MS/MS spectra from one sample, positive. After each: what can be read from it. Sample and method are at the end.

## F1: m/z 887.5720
strong (>30%): 627.536 [C41H71O4+] 628.543
medium (5-30%): 283.021 [C8H12O9P+] 341.304 [C21H41O3+] 625.513 626.518 629.555 630.546 887.573 [C47H84O13P+ (precursor)]
weak (<5%): 119.086 [C9H11+] 129.066 132.988 136.077 155.008 168.064 171.116 175.022 194.982 203.177 267.271 295.076 324.224 341.202 459.267 581.355 602.519 604.702 605.556 617.015 627.378 642.838 643.544 703.681 884.435 884.527 885.544
Which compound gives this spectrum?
Likely the lipid PI 38:4 (C47H83O13P, [M+H]+). This scan alone may not settle the call. Confidence 0.72. Observed at 397 s.

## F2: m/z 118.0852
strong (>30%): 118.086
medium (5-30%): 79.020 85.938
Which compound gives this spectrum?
Composition C5H12NO2+; not identified further. This scan alone may not settle the call. Observed at 398 s.

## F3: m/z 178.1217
strong (>30%): 178.122 [C11H16NO+ (precursor)]
medium (5-30%): 84.940 101.003 119.049 [C8H7O+ (loss of C3H9N)] 139.082
Identity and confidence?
Ion formula probably C11H16NO+. Confidence 0.85. Observed at 400 s.

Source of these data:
Organism or sample type: Mus musculus
Acquired on: maXis
Preparation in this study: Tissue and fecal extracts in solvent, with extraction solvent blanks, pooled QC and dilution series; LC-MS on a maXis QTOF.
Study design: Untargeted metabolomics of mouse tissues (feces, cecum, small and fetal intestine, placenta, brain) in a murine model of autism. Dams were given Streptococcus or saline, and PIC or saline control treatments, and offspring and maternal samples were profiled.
Dataset: CalTech murine model autism study
